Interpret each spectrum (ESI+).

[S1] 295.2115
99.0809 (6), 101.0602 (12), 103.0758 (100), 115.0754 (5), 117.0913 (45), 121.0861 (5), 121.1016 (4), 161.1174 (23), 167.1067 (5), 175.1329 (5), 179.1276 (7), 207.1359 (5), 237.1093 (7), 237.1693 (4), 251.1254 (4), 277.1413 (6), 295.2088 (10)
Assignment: Ion C14H31O6+, likely [M+H]+ of C14H30O6; structure open. Estimated probability 0.86. RT 4.8 min.
Peaks:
m/z 295.2088 precursor
m/z 237.1693 C11H25O5+
m/z 179.1276 C8H19O4+
m/z 175.1329 C9H19O3+
m/z 161.1174 C8H17O3+
m/z 121.1016 C9H13+
m/z 121.0861 C5H13O3+
m/z 117.0913 C6H13O2+
m/z 115.0754 C6H11O2+
m/z 103.0758 C5H11O2+
m/z 101.0602 C5H9O2+
m/z 99.0809 C6H11O+

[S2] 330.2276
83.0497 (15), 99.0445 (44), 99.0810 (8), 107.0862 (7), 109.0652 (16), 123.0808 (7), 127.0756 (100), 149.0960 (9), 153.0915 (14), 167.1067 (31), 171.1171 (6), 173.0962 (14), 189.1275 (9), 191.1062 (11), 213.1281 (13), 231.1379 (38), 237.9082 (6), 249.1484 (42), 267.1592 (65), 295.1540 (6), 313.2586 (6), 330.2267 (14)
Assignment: Tentative composition C17H32NO5+. Estimated probability 0.79. RT 4.8 min.
Peaks:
m/z 330.2267 precursor
m/z 267.1592 C15H23O4+
m/z 249.1484 C15H21O3+
m/z 231.1379 C15H19O2+
m/z 213.1281 C15H17O+
m/z 173.0962 C12H13O+
m/z 171.1171 C13H15+
m/z 167.1067 C10H15O2+
m/z 153.0915 C9H13O2+
m/z 149.0960 C10H13O+
m/z 127.0756 C7H11O2+
m/z 123.0808 C8H11O+
m/z 109.0652 C7H9O+
m/z 107.0862 C8H11+
m/z 99.0810 C6H11O+
m/z 99.0445 C5H7O2+
m/z 83.0497 C5H7O+
Possible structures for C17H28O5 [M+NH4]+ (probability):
0.22 Arteether, CCOC1OC2OC3(C)CCC4C(C)CCC(C1C)C24OO3
0.78 other

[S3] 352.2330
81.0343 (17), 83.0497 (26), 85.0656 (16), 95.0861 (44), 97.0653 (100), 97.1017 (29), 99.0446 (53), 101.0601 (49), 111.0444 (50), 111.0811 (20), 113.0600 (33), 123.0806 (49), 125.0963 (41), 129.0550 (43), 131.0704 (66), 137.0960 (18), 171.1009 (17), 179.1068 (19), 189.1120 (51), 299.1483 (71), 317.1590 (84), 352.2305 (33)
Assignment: Ion C16H34NO7+, likely [M+NH4]+ of C16H30O7; structure open. A better scan would help confirm this. Estimated probability 0.80. RT 4.8 min.
Peaks:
m/z 352.2305 precursor
m/z 189.1120 C9H17O4+
m/z 179.1068 C11H15O2+
m/z 137.0960 C9H13O+
m/z 131.0704 C6H11O3+
m/z 129.0550 C6H9O3+
m/z 125.0963 C8H13O+
m/z 123.0806 C8H11O+
m/z 113.0600 C6H9O2+
m/z 111.0811 C7H11O+
m/z 111.0444 C6H7O2+
m/z 101.0601 C5H9O2+
m/z 99.0446 C5H7O2+
m/z 97.1017 C7H13+
m/z 97.0653 C6H9O+
m/z 95.0861 C7H11+
m/z 85.0656 C5H9O+
m/z 83.0497 C5H7O+
m/z 81.0343 C5H5O+

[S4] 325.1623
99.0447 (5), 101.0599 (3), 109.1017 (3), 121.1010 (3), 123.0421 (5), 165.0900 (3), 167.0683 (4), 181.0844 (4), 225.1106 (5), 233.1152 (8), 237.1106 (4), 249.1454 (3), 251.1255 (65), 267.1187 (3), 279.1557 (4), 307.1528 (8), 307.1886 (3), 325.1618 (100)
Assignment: Tentative composition C15H26NaO6+. The call may need more than this one scan. Estimated probability 0.70. RT 4.8 min.
Peaks:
m/z 325.1618 precursor
m/z 307.1528 C15H24NaO5+
m/z 251.1255 C12H20NaO4+
m/z 237.1106 C11H18NaO4+
m/z 233.1152 C12H18NaO3+
m/z 225.1106 C10H18NaO4+
m/z 181.0844 C8H14NaO3+
m/z 167.0683 C7H12NaO3+
m/z 165.0900 C8H14NaO2+
m/z 123.0421 C5H8NaO2+
m/z 121.1010 C9H13+
m/z 109.1017 C8H13+
m/z 101.0599 C5H9O2+
m/z 99.0447 C5H7O2+

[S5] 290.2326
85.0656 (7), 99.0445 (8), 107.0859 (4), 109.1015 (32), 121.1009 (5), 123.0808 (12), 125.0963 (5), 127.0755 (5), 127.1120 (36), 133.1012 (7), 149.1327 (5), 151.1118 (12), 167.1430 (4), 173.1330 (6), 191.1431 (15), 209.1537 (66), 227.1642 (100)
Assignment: Ion C15H32NO4+, likely [M+NH4]+ of C15H28O4; structure open. Estimated probability 0.84. RT 4.9 min.
Peaks:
m/z 227.1642 C13H23O3+
m/z 209.1537 C13H21O2+
m/z 191.1431 C13H19O+
m/z 173.1330 C13H17+
m/z 151.1118 C10H15O+
m/z 149.1327 C11H17+
m/z 133.1012 C10H13+
m/z 127.1120 C8H15O+
m/z 127.0755 C7H11O2+
m/z 125.0963 C8H13O+
m/z 123.0808 C8H11O+
m/z 121.1009 C9H13+
m/z 109.1015 C8H13+
m/z 107.0859 C8H11+
m/z 99.0445 C5H7O2+
m/z 85.0656 C5H9O+

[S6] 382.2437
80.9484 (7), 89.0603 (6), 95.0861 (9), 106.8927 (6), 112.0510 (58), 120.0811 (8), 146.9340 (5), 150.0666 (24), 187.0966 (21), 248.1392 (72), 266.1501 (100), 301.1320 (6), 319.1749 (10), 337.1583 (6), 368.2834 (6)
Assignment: Small ions: 120.0811 C8H10N+, 112.0510 C4H6N3O+, 95.0861 C7H11+, 89.0603 C4H9O2+. Formula: undetermined. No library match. RT 4.9 min.

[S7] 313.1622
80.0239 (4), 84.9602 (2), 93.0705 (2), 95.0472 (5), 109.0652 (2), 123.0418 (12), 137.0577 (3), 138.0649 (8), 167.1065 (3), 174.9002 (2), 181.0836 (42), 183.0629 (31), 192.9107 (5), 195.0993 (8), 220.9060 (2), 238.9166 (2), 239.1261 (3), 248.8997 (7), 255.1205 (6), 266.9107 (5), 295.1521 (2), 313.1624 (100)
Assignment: Ion C14H26NaO6+, likely [M+Na]+ of C14H26O6; structure open. Estimated probability 0.84. RT 4.9 min.
Peaks:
m/z 313.1624 precursor
m/z 295.1521 C14H24NaO5+
m/z 255.1205 C11H20NaO5+
m/z 239.1261 C11H20NaO4+
m/z 195.0993 C9H16NaO3+
m/z 183.0629 C7H12NaO4+
m/z 181.0836 C8H14NaO3+
m/z 167.1065 C10H15O2+
m/z 137.0577 C6H10NaO2+
m/z 123.0418 C5H8NaO2+
m/z 109.0652 C7H9O+
m/z 95.0472 C4H8NaO+
m/z 93.0705 C7H9+

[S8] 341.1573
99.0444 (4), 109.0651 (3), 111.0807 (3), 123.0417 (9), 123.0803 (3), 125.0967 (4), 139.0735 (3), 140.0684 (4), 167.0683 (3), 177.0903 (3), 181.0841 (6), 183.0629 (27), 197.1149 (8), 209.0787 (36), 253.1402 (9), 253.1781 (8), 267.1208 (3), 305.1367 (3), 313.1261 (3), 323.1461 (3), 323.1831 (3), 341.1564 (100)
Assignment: Ion C15H26NaO7+, likely [M+Na]+ of C15H26O7; structure open. A better scan would help confirm this. Estimated probability 0.73. RT 5.0 min.
Peaks:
m/z 341.1564 precursor
m/z 313.1261 C13H22NaO7+
m/z 267.1208 C12H20NaO5+
m/z 253.1781 C13H26NaO3+
m/z 209.0787 C9H14NaO4+
m/z 197.1149 C9H18NaO3+
m/z 183.0629 C7H12NaO4+
m/z 181.0841 C8H14NaO3+
m/z 167.0683 C7H12NaO3+
m/z 139.0735 C6H12NaO2+
m/z 125.0967 C8H13O+
m/z 123.0803 C8H11O+
m/z 123.0417 C5H8NaO2+
m/z 111.0807 C7H11O+
m/z 109.0651 C7H9O+
m/z 99.0444 C5H7O2+

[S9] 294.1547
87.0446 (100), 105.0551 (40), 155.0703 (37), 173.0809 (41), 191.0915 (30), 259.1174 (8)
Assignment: Tentatively 3R-[3R-(3R-Hydroxybutyryloxy)-butyryloxy)buteric acid, CC(O)CC(=O)OC(C)CC(=O)OC(C)CC(=O)O (C12H20O7, [M+NH4]+). Estimated probability 0.70. RT 5.0 min.
Peaks:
m/z 259.1174 C12H19O6+
m/z 191.0915 C8H15O5+
m/z 173.0809 C8H13O4+
m/z 155.0703 C8H11O3+
m/z 105.0551 C4H9O3+
m/z 87.0446 C4H7O2+
Possible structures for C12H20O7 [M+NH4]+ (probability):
0.70 3R-[3R-(3R-Hydroxybutyryloxy)-butyryloxy)buteric acid, CC(O)CC(=O)OC(C)CC(=O)OC(C)CC(=O)O
0.30 other

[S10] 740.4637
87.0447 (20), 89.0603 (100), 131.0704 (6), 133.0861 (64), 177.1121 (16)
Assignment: Likely HO-PEG16-OH, OCCOCCOCCOCCOCCOCCOCCOCCOCCOCCOCCOCCOCCOCCOCCOCCO (C32H66O17, [M+NH4]+). Class: Organooxygen compounds. Estimated probability 0.84. RT 5.0 min.
Peaks:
m/z 177.1121 C8H17O4+ from *CCOCCOCCOCCO
m/z 133.0861 C6H13O3+ from *CCOCCOCCO
m/z 131.0704 C6H11O3+
m/z 89.0603 C4H9O2+ from *CCOCCO
m/z 87.0447 C4H7O2+
Possible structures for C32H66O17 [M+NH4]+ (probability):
0.84 HO-PEG16-OH, OCCOCCOCCOCCOCCOCCOCCOCCOCCOCCOCCOCCOCCOCCOCCOCCO
0.16 other

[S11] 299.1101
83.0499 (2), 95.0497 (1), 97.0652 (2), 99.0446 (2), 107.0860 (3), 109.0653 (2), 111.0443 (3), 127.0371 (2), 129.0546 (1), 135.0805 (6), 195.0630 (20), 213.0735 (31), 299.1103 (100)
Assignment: Tentatively 3R-[3R-(3R-Hydroxybutyryloxy)-butyryloxy)buteric acid, CC(O)CC(=O)OC(C)CC(=O)OC(C)CC(=O)O (C12H20O7, [M+Na]+). Estimated probability 0.68. RT 5.0 min.
Peaks:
m/z 299.1103 precursor
m/z 213.0735 C8H14NaO5+
m/z 195.0630 C8H12NaO4+
m/z 135.0805 C9H11O+
m/z 129.0546 C6H9O3+
m/z 127.0371 C4H8NaO3+
m/z 111.0443 C6H7O2+
m/z 109.0653 C7H9O+
m/z 107.0860 C8H11+
m/z 99.0446 C5H7O2+
m/z 97.0652 C6H9O+
m/z 95.0497 C6H7O+
m/z 83.0499 C5H7O+
Possible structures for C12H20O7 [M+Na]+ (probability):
0.68 3R-[3R-(3R-Hydroxybutyryloxy)-butyryloxy)buteric acid, CC(O)CC(=O)OC(C)CC(=O)OC(C)CC(=O)O
0.32 other

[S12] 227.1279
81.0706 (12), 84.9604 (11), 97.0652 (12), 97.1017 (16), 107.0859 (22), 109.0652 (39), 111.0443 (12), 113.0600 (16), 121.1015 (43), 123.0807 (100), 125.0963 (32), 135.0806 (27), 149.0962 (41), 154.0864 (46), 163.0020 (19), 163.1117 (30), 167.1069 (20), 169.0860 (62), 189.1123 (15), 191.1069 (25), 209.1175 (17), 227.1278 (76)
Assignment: Ion C12H19O4+, likely [M+H]+ of C12H18O4; structure open. Estimated probability 0.83. RT 5.0 min.
Peaks:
m/z 227.1278 precursor
m/z 209.1175 C12H17O3+
m/z 191.1069 C12H15O2+
m/z 189.1123 C9H17O4+
m/z 169.0860 C9H13O3+
m/z 167.1069 C10H15O2+
m/z 163.1117 C11H15O+
m/z 149.0962 C10H13O+
m/z 135.0806 C9H11O+
m/z 125.0963 C8H13O+
m/z 123.0807 C8H11O+
m/z 121.1015 C9H13+
m/z 113.0600 C6H9O2+
m/z 111.0443 C6H7O2+
m/z 109.0652 C7H9O+
m/z 107.0859 C8H11+
m/z 97.1017 C7H13+
m/z 97.0652 C6H9O+
m/z 81.0706 C6H9+

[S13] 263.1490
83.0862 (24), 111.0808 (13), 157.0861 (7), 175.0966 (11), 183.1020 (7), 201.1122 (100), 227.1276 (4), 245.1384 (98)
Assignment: Tentatively bis(2-hydroxyethyl) octanedioate, O=C(CCCCCCC(=O)OCCO)OCCO or a related isomer (C12H22O6, [M+H]+). Estimated probability 0.51. RT 5.0 min.
Peaks:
m/z 245.1384 C12H21O5+
m/z 227.1276 C12H19O4+
m/z 201.1122 C10H17O4+
m/z 183.1020 C10H15O3+
m/z 175.0966 C8H15O4+
m/z 157.0861 C8H13O3+
m/z 111.0808 C7H11O+
m/z 83.0862 C6H11+
Possible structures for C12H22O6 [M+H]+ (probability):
0.27 bis(2-hydroxyethyl) octanedioate, O=C(CCCCCCC(=O)OCCO)OCCO
0.73 other

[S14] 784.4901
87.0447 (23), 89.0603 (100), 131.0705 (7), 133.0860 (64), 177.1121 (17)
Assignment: Likely HO-PEG17-OH, OCCOCCOCCOCCOCCOCCOCCOCCOCCOCCOCCOCCOCCOCCOCCOCCOCCO (C34H70O18, [M+NH4]+). Class: Organooxygen compounds. Estimated probability 0.87. RT 5.1 min.
Peaks:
m/z 177.1121 C8H17O4+ from *CCOCCOCCOCCO
m/z 133.0860 C6H13O3+ from *CCOCCOCCO
m/z 131.0705 C6H11O3+
m/z 89.0603 C4H9O2+ from *CCOCCO
m/z 87.0447 C4H7O2+
Possible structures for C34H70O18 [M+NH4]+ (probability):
0.87 HO-PEG17-OH, OCCOCCOCCOCCOCCOCCOCCOCCOCCOCCOCCOCCOCCOCCOCCOCCOCCO
0.13 other

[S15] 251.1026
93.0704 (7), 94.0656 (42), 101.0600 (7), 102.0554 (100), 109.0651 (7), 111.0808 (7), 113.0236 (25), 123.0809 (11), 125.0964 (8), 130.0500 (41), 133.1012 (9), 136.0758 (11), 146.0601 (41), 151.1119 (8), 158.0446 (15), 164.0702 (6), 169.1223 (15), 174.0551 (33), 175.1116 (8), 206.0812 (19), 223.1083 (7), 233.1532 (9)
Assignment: Tentatively methyl 4-(2-aminophenyl)-2-formamido-4-oxobutanoate, COC(=O)C(CC(=O)c1ccccc1N)NC=O or a related isomer (C12H14N2O4, [M+H]+). Class: Carboxylic acids and derivatives. Estimated probability 0.51. RT 5.2 min.
Peaks:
m/z 223.1083 C11H15N2O3+
m/z 206.0812 C11H12NO3+
m/z 174.0551 C10H8NO2+
m/z 164.0702 C9H10NO2+
m/z 158.0446 C6H8NO4+
m/z 151.1119 C10H15O+
m/z 146.0601 C9H8NO+
m/z 136.0758 C8H10NO+
m/z 133.1012 C10H13+
m/z 130.0500 C5H8NO3+
m/z 125.0964 C8H13O+
m/z 123.0809 C8H11O+
m/z 113.0236 C5H5O3+
m/z 111.0808 C7H11O+
m/z 109.0651 C7H9O+
m/z 102.0554 C4H8NO2+
m/z 101.0600 C5H9O2+
m/z 94.0656 C6H8N+
m/z 93.0704 C7H9+
Possible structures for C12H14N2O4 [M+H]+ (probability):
0.34 methyl 4-(2-aminophenyl)-2-formamido-4-oxobutanoate, COC(=O)C(CC(=O)c1ccccc1N)NC=O
0.66 other

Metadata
Sample origin: Pseudo-nitzschia delicatissima
MS platform: Q Exactive
Method: Q Exactive, positive mode, top5 DDA
Material: cell extract
Extract: 20% methanol
Dataset: Pseudonitzschia Cell Extracts 191228
Accession: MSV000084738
